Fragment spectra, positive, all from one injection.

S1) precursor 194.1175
194.118;100% [precursor]
135.044;55% [C8H7O2+ loss of C3H9N]
58.066;18% [C3H8N+ loss of C8H8O2]
89.060;3%
107.049;2% [C7H7O+ loss of C4H9NO]
136.047;2%
57.070;1%
Interpretation: Ion C11H16NO2+, likely [M]+ of C11H16NO2; structure open. Estimated probability 0.88. tR 3.7 min.
Possible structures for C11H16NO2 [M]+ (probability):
  0.57 (4-carboxyphenyl)methyl-trimethylazanium, C[N+](C)(C)Cc1ccc(C(=O)O)cc1
  0.06 (3-carboxyphenyl)methyl-trimethylazanium, C[N+](C)(C)Cc1cccc(C(=O)O)c1
  0.37 none of these

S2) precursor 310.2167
310.216;100% [precursor]
269.194;20%
268.169;16% [C18H22NO+ loss of C3H6]
149.133;14% [C11H17+ loss of C10H11NO]
240.138;6% [C16H18NO+ loss of C5H10]
135.117;6% [C10H15+ loss of C11H13NO]
254.154;6% [C17H20NO+ loss of C4H8]
292.206;5% [C21H26N+ loss of H2O]
174.091;5% [C11H12NO+ loss of C10H16]
200.107;5% [C13H14NO+ loss of C8H14]
81.070;4% [C6H9+]
282.185;4% [C19H24NO+ loss of C2H4]
226.123;3% [C15H16NO+ loss of C6H12]
160.076;3% [C10H10NO+ loss of C11H18]
93.070;3% [C7H9+]
107.086;3% [C8H11+]
250.159;3% [C18H20N+ loss of C3H8O]
214.123;3% [C14H16NO+ loss of C7H12]
95.086;3% [C7H11+]
292.169;3%
109.101;3% [C8H13+]
67.055;2% [C5H7+]
123.117;2% [C9H15+ loss of C12H13NO]
186.092;2% [C12H12NO+ loss of C9H16]
188.107;2% [C12H14NO+ loss of C9H14]
121.101;2% [C9H13+ loss of C12H15NO]
270.198;2%
83.086;2% [C6H11+]
Interpretation: Ion formula probably C21H28NO+. Estimated probability 0.85. tR 4.1 min.

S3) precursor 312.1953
244.170;100% [C16H22NO+ loss of C4H4O]
258.185;78% [C17H24NO+ loss of C3H2O]
272.201;61%
296.200;35%
269.193;31%
230.154;27% [C15H20NO+ loss of C5H6O]
216.139;14% [C14H18NO+ loss of C6H8O]
245.173;9%
259.188;6%
273.204;6%
202.123;5% [C13H16NO+ loss of C7H10O]
297.204;3%
123.117;3%
268.206;3%
200.107;3%
286.215;3%
174.092;3%
95.085;3%
188.107;3%
214.123;3%
109.101;3%
81.070;3%
176.107;3%
268.178;2%
162.091;2%
148.076;2%
240.139;2%
296.143;2%
Interpretation: Ion formula probably C20H26NO2+. A better scan would help confirm this. Estimated probability 0.66. tR 4.0 min.

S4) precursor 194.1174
194.118;100% [precursor]
135.044;57% [C8H7O2+ loss of C3H9N]
58.066;19% [C3H8N+ loss of C8H8O2]
107.049;2%
136.048;2%
167.070;2%
89.060;2%
95.049;1%
Interpretation: Ion C11H16NO2+, likely [M]+ of C11H16NO2; structure open. Estimated probability 0.88. tR 4.2 min.
Possible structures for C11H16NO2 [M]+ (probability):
  0.57 (4-carboxyphenyl)methyl-trimethylazanium, C[N+](C)(C)Cc1ccc(C(=O)O)cc1
  0.06 (3-carboxyphenyl)methyl-trimethylazanium, C[N+](C)(C)Cc1cccc(C(=O)O)c1
  0.37 none of these

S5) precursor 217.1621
217.162;100% [precursor]
69.070;19% [C5H9+ loss of C7H16OS]
77.006;16% [C2H5OS+ loss of C10H20]
97.101;13% [C7H13+ loss of C5H12OS]
57.070;12% [C4H9+ loss of C8H16OS]
62.990;10% [CH3OS+ loss of C11H22]
83.086;9% [C6H11+ loss of C6H14OS]
202.078;9%
55.055;8% [C4H7+ loss of C8H18OS]
95.086;6% [C7H11+ loss of C5H14OS]
187.099;6%
111.117;6% [C8H15+ loss of C4H10OS]
85.101;6% [C6H13+ loss of C6H12OS]
71.086;3% [C5H11+ loss of C7H14OS]
161.097;3%
176.107;3%
153.937;3%
175.115;3% [C9H19OS+ loss of C3H6]
81.070;3% [C6H9+ loss of C6H16OS]
155.070;3%
109.101;3% [C8H13+ loss of C4H12OS]
189.091;3%
162.091;3%
95.049;3%
199.111;2%
198.128;2%
67.055;2% [C5H7+ loss of C7H18OS]
135.081;2%
Interpretation: Ion C12H25OS+, likely [M+H]+ of C12H24OS; structure open. Estimated probability 0.88. tR 3.9 min.
Possible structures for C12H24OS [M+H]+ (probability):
  0.10 CCCCCCCCCCCC=S=O (in silico)
  0.90 none of these

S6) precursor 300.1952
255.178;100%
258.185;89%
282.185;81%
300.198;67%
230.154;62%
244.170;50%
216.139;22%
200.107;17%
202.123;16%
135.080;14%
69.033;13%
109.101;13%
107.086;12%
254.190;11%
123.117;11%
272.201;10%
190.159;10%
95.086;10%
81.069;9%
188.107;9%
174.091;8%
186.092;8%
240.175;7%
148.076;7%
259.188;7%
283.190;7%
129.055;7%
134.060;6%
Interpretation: Mass differences fit H2O to 282.185, CO to 272.201, C2H2O to 258.185, CH2O2 to 254.190. By mass alone: 123.117 C9H15+, 109.101 C8H13+, 107.086 C8H11+, 95.086 C7H11+, 81.069 C6H9+. No formula scored well. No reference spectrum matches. tR 3.9 min.

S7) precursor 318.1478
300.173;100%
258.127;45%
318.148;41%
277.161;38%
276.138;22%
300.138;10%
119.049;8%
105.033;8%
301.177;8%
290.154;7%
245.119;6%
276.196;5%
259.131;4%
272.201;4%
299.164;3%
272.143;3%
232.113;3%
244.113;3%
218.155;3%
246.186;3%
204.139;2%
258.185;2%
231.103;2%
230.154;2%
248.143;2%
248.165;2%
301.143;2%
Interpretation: Mass differences fit C2H2O to 276.138, C2H4O2 to 258.127. No formula scored well. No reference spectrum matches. tR 3.7 min.

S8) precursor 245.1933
245.193;100% [precursor]
69.070;23% [C5H9+ loss of C9H20OS]
77.006;20% [C2H5OS+ loss of C12H24]
83.086;17% [C6H11+ loss of C8H18OS]
97.101;13% [C7H13+ loss of C7H16OS]
57.070;10% [C4H9+ loss of C10H20OS]
55.055;8% [C4H7+ loss of C10H22OS]
71.086;6% [C5H11+ loss of C9H18OS]
111.117;5% [C8H15+ loss of C6H14OS]
81.070;5% [C6H9+ loss of C8H20OS]
87.026;5% [C4H7S+ loss of C10H22O]
62.990;4% [CH3OS+ loss of C13H26]
95.086;4% [C7H11+ loss of C7H18OS]
85.101;3% [C6H13+ loss of C8H16OS]
115.058;3% [C6H11S+ loss of C8H18O]
67.055;3% [C5H7+ loss of C9H22OS]
101.042;3% [C5H9S+ loss of C9H20O]
91.021;3% [C3H7OS+ loss of C11H22]
109.101;2% [C8H13+ loss of C6H16OS]
119.053;2% [C5H11OS+ loss of C9H18]
161.100;2% [C8H17OS+ loss of C6H12]
58.995;2% [C2H3S+ loss of C12H26O]
129.073;2% [C7H13S+ loss of C7H16O]
133.068;1% [C6H13OS+ loss of C8H16]
147.084;1% [C7H15OS+ loss of C7H14]
123.117;1% [C9H15+ loss of C5H14OS]
73.011;1% [C3H5S+ loss of C11H24O]
175.115;1% [C9H19OS+ loss of C5H10]
Interpretation: Ion C14H29OS+, likely [M+H]+ of C14H28OS; structure open. Estimated probability 0.80. tR 4.3 min.

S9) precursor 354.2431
354.243;100% [precursor]
336.232;64% [C23H30NO+ loss of H2O]
59.061;44%
74.097;36% [C4H12N+]
336.195;23%
312.231;23% [C21H30NO+ loss of C2H2O]
109.101;21% [C8H13+]
313.160;21%
95.086;21% [C7H11+]
335.219;18%
311.219;16%
81.070;16% [C6H9+]
123.117;15% [C9H15+]
326.247;15% [C22H32NO+ loss of CO]
325.236;12%
308.202;11% [C21H26NO+ loss of C2H6O]
296.201;11% [C20H26NO+ loss of C3H6O]
242.154;10% [C16H20NO+ loss of C7H12O]
322.183;9%
67.055;9% [C5H7+]
121.101;8% [C9H13+]
240.138;7% [C16H18NO+ loss of C7H14O]
294.186;7% [C20H24NO+ loss of C3H8O]
214.123;7% [C14H16NO+ loss of C9H16O]
228.137;7% [C15H18NO+ loss of C8H14O]
254.154;7% [C17H20NO+ loss of C6H12O]
310.215;7% [C21H28NO+ loss of C2H4O]
69.070;7% [C5H9+]
Interpretation: Ion formula probably C23H32NO2+. Estimated probability 0.84. tR 4.3 min.

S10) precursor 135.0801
107.086;100% [C8H11+ loss of CO]
105.070;11% [C8H9+ loss of CH2O]
135.081;10% [precursor]
91.054;10% [C7H7+ loss of C2H4O]
109.065;7% [C7H9O+ loss of C2H2]
108.089;6%
79.054;3%
119.060;2%
Interpretation: Ion C9H11O+, likely [M+H]+ of C9H10O; structure open. Likely class: Benzene and substituted derivatives. Estimated probability 0.88. tR 3.8 min.
Possible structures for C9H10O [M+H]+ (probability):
  0.15 3,4-Dimethylbenzaldehyde, Cc1ccc(C=O)cc1C
  0.07 2,4-Dimethylbenzaldehyde, Cc1ccc(C=O)c(C)c1
  0.04 3,5-Dimethylbenzaldehyde, Cc1cc(C)cc(C=O)c1
  0.74 none of these

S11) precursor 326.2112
258.185;100% [C17H24NO+ loss of C4H4O]
244.170;95% [C16H22NO+ loss of C5H6O]
283.209;82%
272.201;67% [C18H26NO+ loss of C3H2O]
286.216;45%
310.216;39%
230.154;33% [C15H20NO+ loss of C6H8O]
259.189;9%
245.173;7%
216.139;7% [C14H18NO+ loss of C7H10O]
273.204;6%
95.085;5% [C7H11+]
284.212;5%
109.101;5% [C8H13+]
287.220;5%
188.107;4% [C12H14NO+ loss of C9H14O]
311.219;4%
202.123;4%
81.069;4%
214.123;4%
123.117;4%
282.194;4%
174.092;4%
228.139;3%
59.060;3%
270.185;3%
176.107;3%
282.222;3%
Interpretation: Ion formula probably C21H28NO2+. Estimated probability 0.81. tR 4.3 min.

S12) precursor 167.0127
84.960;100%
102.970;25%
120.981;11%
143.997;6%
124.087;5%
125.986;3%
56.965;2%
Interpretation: Probably not a sample metabolite as such: calcium adduct ion, CaC5H7N2O2+. Estimated probability 0.89. tR 3.8 min.

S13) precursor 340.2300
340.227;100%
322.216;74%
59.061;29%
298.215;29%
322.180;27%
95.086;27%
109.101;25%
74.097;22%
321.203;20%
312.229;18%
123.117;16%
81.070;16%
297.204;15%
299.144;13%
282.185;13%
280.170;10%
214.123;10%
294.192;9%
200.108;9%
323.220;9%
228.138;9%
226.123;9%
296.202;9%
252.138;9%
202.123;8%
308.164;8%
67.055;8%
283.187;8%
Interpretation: By mass alone: 123.117 C9H15+, 109.101 C8H13+, 95.086 C7H11+, 81.070 C6H9+, 74.097 C4H12N+, 67.055 C5H7+, 59.061 C2H7N2+. No formula scored well. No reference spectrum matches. tR 4.1 min.

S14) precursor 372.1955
372.194;100% [precursor]
330.185;38%
95.086;35% [C7H11+]
354.182;20% [C23H25NNaO+ loss of H2O]
327.177;19%
344.201;19% [C22H27NNaO+ loss of CO]
354.246;13%
328.228;13%
310.216;13%
326.211;13%
101.071;13%
284.201;11% [C19H26NO+ loss of C4HNaO]
109.101;10% [C8H13+]
308.200;9%
256.170;9% [C17H22NO+ loss of C6H5NaO]
270.186;8% [C18H24NO+ loss of C5H3NaO]
242.153;8% [C16H20NO+ loss of C7H7NaO]
81.070;8% [C6H9+]
248.107;8% [C17H14NO+ loss of C6H13NaO]
228.138;7% [C15H18NO+ loss of C8H9NaO]
262.122;7% [C18H16NO+ loss of C5H11NaO]
59.061;7%
312.173;6% [C21H23NNa+ loss of C2H4O2]
250.122;6% [C17H16NO+ loss of C6H11NaO]
286.216;6%
119.049;6% [C8H7O+]
331.187;6%
326.248;6%
Interpretation: Ion formula probably C23H27NNaO2+. Another ion of the same compound would help confirm this. Estimated probability 0.87. tR 4.2 min.

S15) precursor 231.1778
231.178;100% [precursor]
69.070;16% [C5H9+ loss of C8H18OS]
57.070;13% [C4H9+ loss of C9H18OS]
77.006;12% [C2H5OS+ loss of C11H22]
62.990;12% [CH3OS+ loss of C12H24]
83.086;9% [C6H11+ loss of C7H16OS]
71.086;8% [C5H11+ loss of C8H16OS]
97.101;8% [C7H13+ loss of C6H14OS]
55.055;6% [C4H7+ loss of C9H20OS]
85.101;5% [C6H13+ loss of C7H14OS]
216.094;5%
111.117;3% [C8H15+ loss of C5H12OS]
95.086;3% [C7H11+ loss of C6H16OS]
161.100;3% [C8H17OS+ loss of C5H10]
81.070;2% [C6H9+ loss of C7H18OS]
87.026;2% [C4H7S+ loss of C9H20O]
67.054;2% [C5H7+ loss of C8H20OS]
175.115;2% [C9H19OS+ loss of C4H8]
105.037;2% [C4H9OS+ loss of C9H18]
91.021;2% [C3H7OS+ loss of C10H20]
109.101;1% [C8H13+ loss of C5H14OS]
58.996;1% [C2H3S+ loss of C11H24O]
101.042;1% [C5H9S+ loss of C8H18O]
189.131;1% [C10H21OS+ loss of C3H6]
115.058;1% [C6H11S+ loss of C7H16O]
119.053;1% [C5H11OS+ loss of C8H16]
133.068;1% [C6H13OS+ loss of C7H14]
190.122;1%
Interpretation: Ion C13H27OS+, likely [M+H]+ of C13H26OS; structure open. Estimated probability 0.76. tR 4.1 min.
Possible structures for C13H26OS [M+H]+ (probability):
  0.11 1-sulfinyltridecane, CCCCCCCCCCCCC=S=O
  0.89 none of these

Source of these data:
Source given for the study: environmental samples
MS platform: Q Exactive
Preparation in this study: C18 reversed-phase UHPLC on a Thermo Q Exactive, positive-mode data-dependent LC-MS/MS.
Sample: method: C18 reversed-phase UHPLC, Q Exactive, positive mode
Dataset: EMP 500 Metabolomics
Accession: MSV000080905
